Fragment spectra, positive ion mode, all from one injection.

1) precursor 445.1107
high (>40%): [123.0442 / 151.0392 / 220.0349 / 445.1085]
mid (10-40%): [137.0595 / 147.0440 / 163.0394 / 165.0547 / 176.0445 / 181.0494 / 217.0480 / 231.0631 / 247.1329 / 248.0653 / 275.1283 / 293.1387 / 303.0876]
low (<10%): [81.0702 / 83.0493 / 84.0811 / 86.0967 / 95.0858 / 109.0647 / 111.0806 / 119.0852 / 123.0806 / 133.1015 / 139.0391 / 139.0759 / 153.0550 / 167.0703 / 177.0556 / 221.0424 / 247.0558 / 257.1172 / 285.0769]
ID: Likely formula C20H22O10 ([M+Na]+, ion C20H22NaO10+). Eluted at 199 s.
Peak assignments: 81.0702 C6H9+; 83.0493 C5H7O+; 95.0858 C7H11+; 109.0647 C7H9O+; 111.0806 C7H11O+; 119.0852 C9H11+; 123.0442 C7H7O2+; 123.0806 C8H11O+; 133.1015 C10H13+; 137.0595 C8H9O2+; 139.0391 C7H7O3+; 139.0759 C8H11O2+; 147.0440 C9H7O2+; 151.0392 C8H7O3+; 153.0550 C8H9O3+; 163.0394 C9H7O3+; 165.0547 C9H9O3+; 167.0703 C9H11O3+; 176.0445 C8H9NaO3+•; 177.0556 C10H9O3+; 181.0494 C9H9O4+; 217.0480 C10H10NaO4+; 220.0349 C9H9NaO5+•; 221.0424 C9H10NaO5+; 231.0631 C11H12NaO4+; 247.1329 C15H19O3+; 248.0653 C11H13NaO5+•; 257.1172 C16H17O3+; 275.1283 C16H19O4+; 285.0769 C16H13O5+; 293.1387 C16H21O5+; 303.0876 C16H15O6+; 445.1085 C20H22NaO10+ (precursor)

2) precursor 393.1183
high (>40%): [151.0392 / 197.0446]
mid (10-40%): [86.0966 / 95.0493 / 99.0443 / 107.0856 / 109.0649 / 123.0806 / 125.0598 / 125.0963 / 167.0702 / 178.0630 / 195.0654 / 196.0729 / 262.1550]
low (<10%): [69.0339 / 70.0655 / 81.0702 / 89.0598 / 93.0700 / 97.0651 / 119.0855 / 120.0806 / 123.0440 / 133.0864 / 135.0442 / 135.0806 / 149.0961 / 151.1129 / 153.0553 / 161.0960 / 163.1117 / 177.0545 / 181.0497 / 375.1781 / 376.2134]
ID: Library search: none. No formula scored well. Small ions: 153.0553 C8H9O3+, 135.0806 C9H11O+, 125.0963 C8H13O+, 125.0598 C7H9O2+, 123.0806 C8H11O+, 109.0649 C7H9O+, 107.0856 C8H11+, 99.0443 C5H7O2+, 97.0651 C6H9O+, 95.0493 C6H7O+, 89.0598 C4H9O2+, 86.0966 C5H12N+, 70.0655 C4H8N+, 69.0339 C4H5O+. Eluted at 200 s.

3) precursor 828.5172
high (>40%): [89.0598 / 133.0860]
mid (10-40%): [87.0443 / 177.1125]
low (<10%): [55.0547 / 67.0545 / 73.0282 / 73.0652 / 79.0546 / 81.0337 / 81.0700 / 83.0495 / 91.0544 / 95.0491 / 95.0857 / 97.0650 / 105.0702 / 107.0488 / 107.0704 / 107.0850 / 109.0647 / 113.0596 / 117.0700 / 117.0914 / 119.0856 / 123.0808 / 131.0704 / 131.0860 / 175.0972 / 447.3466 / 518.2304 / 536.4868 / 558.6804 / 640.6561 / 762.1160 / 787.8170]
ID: [M+NH4]+ of C36H74O19; best candidate, uncertain: OCCOCCOCCOCCOCCOCCOCCOCCOCCOCCOCCOCCOCCOCCOCCOCCOCCOCCO. Eluted at 200 s.
Chance of each structure for C36H74O19 [M+NH4]+: OCCOCCOCCOCCOCCOCCOCCOCCOCCOCCOCCOCCOCCOCCOCCOCCOCCOCCO 69%; something else 31%
Peak assignments: 79.0546 C6H7+; 81.0337 C5H5O+; 83.0495 C5H7O+; 87.0443 C4H7O2+; 89.0598 C4H9O2+; 95.0491 C6H7O+; 131.0704 C6H11O3+; 133.0860 C6H13O3+; 177.1125 C8H17O4+; 447.3466 C28H47O4+

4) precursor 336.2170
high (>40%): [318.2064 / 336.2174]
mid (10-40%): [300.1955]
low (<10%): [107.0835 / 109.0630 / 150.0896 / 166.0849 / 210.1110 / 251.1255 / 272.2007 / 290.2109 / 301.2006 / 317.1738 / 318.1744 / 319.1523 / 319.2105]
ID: Likely formula C19H29NO4 ([M+H]+, ion C19H30NO4+). Eluted at 201 s.
Chance of each structure for C19H29NO4 [M+H]+: Cinnabaramide A, CCCCCCC1C(=O)NC2(C(O)C3C=CCCC3)C(=O)OC12C 28%; something else 72%
Peak assignments: 272.2007 C18H26NO+ loss of CH2O2 + H2O; 290.2109 C18H28NO2+ loss of CH2O2; 300.1955 C19H26NO2+ loss of 2 H2O; 318.2064 C19H28NO3+ loss of H2O; 336.2174 C19H30NO4+ (precursor)

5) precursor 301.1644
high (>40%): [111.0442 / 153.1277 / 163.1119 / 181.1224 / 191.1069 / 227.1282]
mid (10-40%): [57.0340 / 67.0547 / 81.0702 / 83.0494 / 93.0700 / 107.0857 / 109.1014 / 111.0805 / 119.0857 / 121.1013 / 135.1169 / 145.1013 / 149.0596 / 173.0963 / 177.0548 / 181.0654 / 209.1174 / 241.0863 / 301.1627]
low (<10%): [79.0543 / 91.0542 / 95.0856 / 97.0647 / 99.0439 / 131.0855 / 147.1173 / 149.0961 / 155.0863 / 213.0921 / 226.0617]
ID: Tentative composition C15H25O6+. Eluted at 201 s.
Peak assignments: 57.0340 C3H5O+; 67.0547 C5H7+; 79.0543 C6H7+; 81.0702 C6H9+; 83.0494 C5H7O+; 91.0542 C7H7+; 93.0700 C7H9+; 95.0856 C7H11+; 97.0647 C6H9O+; 99.0439 C5H7O2+; 107.0857 C8H11+; 109.1014 C8H13+; 111.0442 C6H7O2+; 111.0805 C7H11O+; 119.0857 C9H11+; 121.1013 C9H13+; 131.0855 C10H11+; 135.1169 C10H15+; 145.1013 C11H13+; 147.1173 C11H15+; 149.0596 C9H9O2+; 149.0961 C10H13O+; 153.1277 C10H17O+; 155.0863 C12H11+; 163.1119 C11H15O+; 173.0963 C12H13O+; 181.1224 C11H17O2+; 191.1069 C12H15O2+; 209.1174 C12H17O3+ loss of C3H8O3; 213.0921 C14H13O2+ loss of CH12O4; 227.1282 C12H19O4+ loss of C3H6O2; 301.1627 C15H25O6+ (precursor)

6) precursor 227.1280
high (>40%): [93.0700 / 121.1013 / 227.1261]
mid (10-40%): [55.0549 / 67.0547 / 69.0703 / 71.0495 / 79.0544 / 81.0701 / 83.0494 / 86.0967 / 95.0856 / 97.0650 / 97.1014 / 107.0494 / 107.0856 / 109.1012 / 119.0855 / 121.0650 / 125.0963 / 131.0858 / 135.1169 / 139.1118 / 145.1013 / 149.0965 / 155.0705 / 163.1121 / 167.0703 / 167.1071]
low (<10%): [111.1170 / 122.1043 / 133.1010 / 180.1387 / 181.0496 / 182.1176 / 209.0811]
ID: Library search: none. No formula scored well. Precursor loses C2H4O2 to 167.1071, CH2O2 + H2O to 163.1121, C5H8O4 to 95.0856, C6H10O4 to 81.0701. Small ions: 163.1121 C11H15O+, 155.0705 C8H11O3+, 149.0965 C10H13O+, 139.1118 C9H15O+, 135.1169 C10H15+, 133.1010 C10H13+, 125.0963 C8H13O+, 121.1013 C9H13+, 121.0650 C8H9O+, 119.0855 C9H11+, 111.1170 C8H15+, 109.1012 C8H13+, 107.0856 C8H11+, 107.0494 C7H7O+, 97.1014 C7H13+, 97.0650 C6H9O+, 95.0856 C7H11+, 93.0700 C7H9+, 86.0967 C5H12N+, 83.0494 C5H7O+, 81.0701 C6H9+, 79.0544 C6H7+, 71.0495 C4H7O+, 69.0703 C5H9+, 67.0547 C5H7+, 55.0549 C4H7+. Possible markers: 86.0967 (leucine or isoleucine immonium). Eluted at 202 s.

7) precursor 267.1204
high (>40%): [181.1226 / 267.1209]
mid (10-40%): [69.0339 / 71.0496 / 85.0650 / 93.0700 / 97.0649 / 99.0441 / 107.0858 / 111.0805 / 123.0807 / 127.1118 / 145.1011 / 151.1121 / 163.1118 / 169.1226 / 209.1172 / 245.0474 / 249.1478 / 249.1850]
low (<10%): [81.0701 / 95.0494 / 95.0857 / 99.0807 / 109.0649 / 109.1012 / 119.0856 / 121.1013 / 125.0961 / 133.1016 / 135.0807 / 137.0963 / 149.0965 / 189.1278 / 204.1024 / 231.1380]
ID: Likely formula C12H20O5 ([M+Na]+, ion C12H20NaO5+). This scan alone may not settle the call. Eluted at 202 s.
Peak assignments: 69.0339 C4H5O+; 71.0496 C4H7O+; 81.0701 C6H9+; 85.0650 C5H9O+; 93.0700 C7H9+; 95.0494 C6H7O+; 95.0857 C7H11+; 97.0649 C6H9O+; 99.0441 C5H7O2+; 99.0807 C6H11O+; 107.0858 C8H11+; 109.0649 C7H9O+; 109.1012 C8H13+; 111.0805 C7H11O+; 119.0856 C9H11+; 121.1013 C9H13+; 123.0807 C8H11O+; 125.0961 C8H13O+; 127.1118 C8H15O+; 133.1016 C10H13+; 135.0807 C9H11O+; 137.0963 C9H13O+; 145.1011 C11H13+; 149.0965 C10H13O+; 151.1121 C10H15O+; 163.1118 C11H15O+; 169.1226 C10H17O2+ loss of C2H3NaO3; 181.1226 C11H17O2+ loss of CH3NaO3; 209.1172 C12H17O3+ loss of H3NaO2; 267.1209 C12H20NaO5+ (precursor)

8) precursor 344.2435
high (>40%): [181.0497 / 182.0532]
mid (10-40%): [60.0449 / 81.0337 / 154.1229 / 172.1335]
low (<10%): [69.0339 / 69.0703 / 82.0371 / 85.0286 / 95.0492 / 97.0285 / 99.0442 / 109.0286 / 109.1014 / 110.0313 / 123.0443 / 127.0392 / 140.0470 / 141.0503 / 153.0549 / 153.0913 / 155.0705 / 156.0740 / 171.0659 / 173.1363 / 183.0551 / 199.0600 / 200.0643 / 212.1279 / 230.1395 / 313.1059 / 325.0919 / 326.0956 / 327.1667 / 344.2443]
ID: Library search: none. No formula scored well. Small ions: 172.1335 C9H18NO2+, 155.0705 C8H11O3+, 154.1229 C9H16NO+, 109.0286 C6H5O2+, 85.0286 C4H5O2+, 81.0337 C5H5O+, 60.0449 C2H6NO+. Eluted at 203 s.

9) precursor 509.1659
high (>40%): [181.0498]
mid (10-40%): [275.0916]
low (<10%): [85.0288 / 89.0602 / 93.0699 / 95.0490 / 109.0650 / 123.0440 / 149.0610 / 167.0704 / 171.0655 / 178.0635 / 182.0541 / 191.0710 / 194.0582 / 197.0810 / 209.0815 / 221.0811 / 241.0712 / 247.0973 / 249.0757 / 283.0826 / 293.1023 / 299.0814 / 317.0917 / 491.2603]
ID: Likely formula C24H28O12 ([M+H]+, ion C24H29O12+). Eluted at 205 s.
Peak assignments: 181.0498 C9H9O4+; 275.0916 C15H15O5+

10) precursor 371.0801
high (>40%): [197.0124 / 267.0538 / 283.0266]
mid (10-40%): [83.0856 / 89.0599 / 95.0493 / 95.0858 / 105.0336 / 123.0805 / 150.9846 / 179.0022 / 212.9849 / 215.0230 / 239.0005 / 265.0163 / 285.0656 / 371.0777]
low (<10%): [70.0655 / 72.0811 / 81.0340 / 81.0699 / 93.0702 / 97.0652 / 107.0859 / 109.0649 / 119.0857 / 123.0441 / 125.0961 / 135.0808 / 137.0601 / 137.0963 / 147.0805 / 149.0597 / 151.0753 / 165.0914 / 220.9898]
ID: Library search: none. Tentative formulas, best first: C16H19O8S+ (score 0.75, explains 95%). If C16H19O8S+: fragments: 283.0266 C12H11O6S+, 267.0538 C9H15O7S+, 265.0163 C12H9O5S+, 239.0005 C10H7O5S+, 215.0230 C5H11O7S+, 212.9849 C8H5O5S+, 197.0124 C5H9O6S+, 165.0914 C10H13O2+, 151.0753 C9H11O2+, 149.0597 C9H9O2+, 147.0805 C10H11O+, 137.0963 C9H13O+, 137.0601 C8H9O2+, 135.0808 C9H11O+, 125.0961 C8H13O+, 123.0805 C8H11O+, 123.0441 C7H7O2+, 119.0857 C9H11+, 109.0649 C7H9O+, 107.0859 C8H11+, 105.0336 C7H5O+, 97.0652 C6H9O+, 95.0858 C7H11+, 95.0493 C6H7O+, 93.0702 C7H9+, 89.0599 C4H9O2+, 83.0856 C6H11+, 81.0699 C6H9+, 81.0340 C5H5O+. Eluted at 206 s.

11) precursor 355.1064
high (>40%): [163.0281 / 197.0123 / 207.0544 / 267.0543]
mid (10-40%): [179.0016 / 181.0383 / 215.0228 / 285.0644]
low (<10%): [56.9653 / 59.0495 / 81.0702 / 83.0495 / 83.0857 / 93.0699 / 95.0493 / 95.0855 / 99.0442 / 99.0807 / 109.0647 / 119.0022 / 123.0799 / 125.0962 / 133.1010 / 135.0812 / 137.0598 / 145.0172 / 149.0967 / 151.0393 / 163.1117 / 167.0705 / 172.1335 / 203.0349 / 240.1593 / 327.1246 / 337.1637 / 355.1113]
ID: Reads as metal adduct ion. Eluted at 206 s.

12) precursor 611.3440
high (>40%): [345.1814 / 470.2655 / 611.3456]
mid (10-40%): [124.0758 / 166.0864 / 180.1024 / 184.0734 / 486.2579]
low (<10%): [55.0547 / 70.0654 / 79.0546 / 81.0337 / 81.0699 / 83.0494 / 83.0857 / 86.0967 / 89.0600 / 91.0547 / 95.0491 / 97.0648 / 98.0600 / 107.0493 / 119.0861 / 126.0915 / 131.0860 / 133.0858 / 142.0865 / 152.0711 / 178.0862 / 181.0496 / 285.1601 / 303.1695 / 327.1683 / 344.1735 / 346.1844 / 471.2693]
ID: Likely formula C33H46N4O7 ([M+H]+, ion C33H47N4O7+). Likely class: Tetrapyrroles and derivatives. Eluted at 207 s.
Chance of each structure for C33H46N4O7 [M+H]+: CCC1C(C=C2NC(Cc3[nH]c(CC4NC(=O)C(C(C)O)=C4C)c(C)c3CCC(=O)O)=C(CCC(=O)O)C2C)NC(=O)C1C 9%; CCC1C(CC2=NC(Cc3[nH]c(CC4NC(=O)C(CCO)=C4C)c(C)c3CCC(=O)O)C(CCC(=O)O)=C2C)NC(=O)C1C (in silico) 7%; CCC1=C(C)C(Cc2[nH]c(Cc3[nH]c(CC4NC(=O)C(C)C4CCO)c(C)c3CCC(=O)O)c(CCC(=O)O)c2C)NC1=O (in silico) 4%; something else 80%
Peak assignments: 79.0546 C6H7+; 81.0337 C5H5O+; 83.0857 C6H11+; 124.0758 C7H10NO+; 126.0915 C7H12NO+; 142.0865 C7H12NO2+; 166.0864 C9H12NO2+; 180.1024 C10H14NO2+; 184.0734 C9H12O4+•; 345.1814 C19H25N2O4+; 470.2655 C26H36N3O5+; 611.3456 C33H47N4O7+ (precursor)

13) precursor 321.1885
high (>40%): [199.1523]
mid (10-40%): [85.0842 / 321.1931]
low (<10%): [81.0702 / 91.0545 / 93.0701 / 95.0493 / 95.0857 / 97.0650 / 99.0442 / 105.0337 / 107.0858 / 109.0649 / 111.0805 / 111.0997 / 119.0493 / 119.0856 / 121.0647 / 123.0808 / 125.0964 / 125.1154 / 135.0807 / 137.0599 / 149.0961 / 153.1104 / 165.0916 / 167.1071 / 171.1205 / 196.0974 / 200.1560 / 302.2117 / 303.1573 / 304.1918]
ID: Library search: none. Tentative formulas, best first: C19H29O2S+ (score 0.13, explains 64%). Eluted at 207 s.

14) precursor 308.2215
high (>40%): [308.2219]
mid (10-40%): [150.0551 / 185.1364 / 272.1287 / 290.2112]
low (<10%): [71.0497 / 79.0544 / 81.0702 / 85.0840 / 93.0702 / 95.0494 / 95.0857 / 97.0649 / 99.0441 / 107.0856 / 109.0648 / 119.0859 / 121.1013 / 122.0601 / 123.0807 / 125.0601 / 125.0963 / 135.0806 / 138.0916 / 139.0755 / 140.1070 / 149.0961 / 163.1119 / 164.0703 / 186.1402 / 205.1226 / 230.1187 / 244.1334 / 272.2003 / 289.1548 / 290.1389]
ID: Tentative composition C18H30NO3+. Eluted at 208 s.
Chance of each structure: 5-hydroxy-3-undecyl-6,7-dihydro-5H-1,2-benzoxazol-4-one, CCCCCCCCCCCc1noc2c1C(=O)C(O)CC2 as [M+H]+ 8%; O=C1CCCC=C1CCCCCCCC1NC(CO)C(O)C1O as [M+H-H2O]+ 7%; something else 85%
Peak assignments: 71.0497 C4H7O+; 79.0544 C6H7+; 81.0702 C6H9+; 93.0702 C7H9+; 95.0494 C6H7O+; 95.0857 C7H11+; 97.0649 C6H9O+; 99.0441 C5H7O2+; 107.0856 C8H11+; 109.0648 C7H9O+; 119.0859 C9H11+; 121.1013 C9H13+; 122.0601 C7H8NO+; 123.0807 C8H11O+; 125.0601 C7H9O2+; 125.0963 C8H13O+; 135.0806 C9H11O+; 138.0916 C8H12NO+; 139.0755 C8H11O2+; 140.1070 C8H14NO+; 149.0961 C10H13O+; 150.0551 C8H8NO2+; 163.1119 C11H15O+; 164.0703 C9H10NO2+; 205.1226 C13H17O2+; 272.2003 C18H26NO+ loss of 2 H2O; 290.2112 C18H28NO2+ loss of H2O; 308.2219 C18H30NO3+ (precursor)

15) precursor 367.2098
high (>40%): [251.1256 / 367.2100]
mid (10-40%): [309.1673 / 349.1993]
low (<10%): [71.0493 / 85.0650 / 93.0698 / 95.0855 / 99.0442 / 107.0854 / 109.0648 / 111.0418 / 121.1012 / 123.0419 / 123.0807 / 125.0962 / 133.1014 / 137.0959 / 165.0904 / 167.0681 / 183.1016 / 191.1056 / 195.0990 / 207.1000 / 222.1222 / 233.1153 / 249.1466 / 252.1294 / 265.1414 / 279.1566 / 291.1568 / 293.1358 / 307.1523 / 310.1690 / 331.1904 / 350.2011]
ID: Likely formula C18H32O6 ([M+Na]+, ion C18H32NaO6+). Eluted at 211 s.
Peak assignments: 167.0681 C7H12NaO3+; 233.1153 C12H18NaO3+; 249.1466 C13H22NaO3+; 251.1256 C12H20NaO4+; 291.1568 C15H24NaO4+ loss of C3H8O2; 293.1358 C14H22NaO5+ loss of C4H10O; 309.1673 C15H26NaO5+ loss of C3H6O; 349.1993 C18H30NaO5+ loss of H2O; 367.2100 C18H32NaO6+ (precursor)

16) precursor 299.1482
high (>40%): [299.1469]
mid (10-40%): [133.1013 / 151.1119 / 161.0964 / 179.1068 / 189.0913 / 225.1125]
low (<10%): [55.0548 / 57.0340 / 67.0547 / 79.0544 / 81.0701 / 83.0857 / 91.0544 / 93.0700 / 95.0494 / 95.0855 / 97.0650 / 99.0078 / 105.0701 / 107.0493 / 107.0856 / 109.0285 / 109.1013 / 111.0806 / 115.0390 / 119.0857 / 121.0649 / 123.1170 / 139.0755 / 143.0855 / 171.0804 / 197.1172 / 207.1017 / 271.0630 / 273.0786]
ID: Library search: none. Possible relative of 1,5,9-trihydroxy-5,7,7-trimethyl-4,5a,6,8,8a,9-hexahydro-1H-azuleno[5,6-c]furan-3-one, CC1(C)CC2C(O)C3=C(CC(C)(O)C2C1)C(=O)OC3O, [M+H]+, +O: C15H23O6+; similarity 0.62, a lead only. Tentative formulas, best first: C15H23O6+ (score 0.82, explains 100%). Top candidate: [M+H]+ of C15H22O6. If C15H23O6+: peaks explained: 225.1125 C12H17O4+, 207.1017 C12H15O3+, 197.1172 C11H17O3+, 189.0913 C12H13O2+, 179.1068 C11H15O2+, 171.0804 C12H11O+, 161.0964 C11H13O+, 151.1119 C10H15O+, 143.0855 C11H11+, 139.0755 C8H11O2+, 133.1013 C10H13+, 123.1170 C9H15+, 121.0649 C8H9O+, 119.0857 C9H11+, 115.0390 C5H7O3+, 111.0806 C7H11O+, 109.1013 C8H13+, 109.0285 C6H5O2+, 107.0856 C8H11+, 107.0493 C7H7O+, 105.0701 C8H9+, 99.0078 C4H3O3+, 97.0650 C6H9O+, 95.0855 C7H11+, 95.0494 C6H7O+, 93.0700 C7H9+, 91.0544 C7H7+, 83.0857 C6H11+, 81.0701 C6H9+, 79.0544 C6H7+, 67.0547 C5H7+, 57.0340 C3H5O+, 55.0548 C4H7+. Precursor loses C6H12O6 to 119.0857. Eluted at 211 s.

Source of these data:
Sample origin: Homo sapiens
Acquired on: Q Exactive
Method: C18 RP-UHPLC Q Exactive positive
Material: feces
Extract: 50% ethanol
Swab type: S3
Data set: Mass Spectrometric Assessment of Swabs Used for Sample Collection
Keywords: Swab, metabolomics, GNPS, feces
Repository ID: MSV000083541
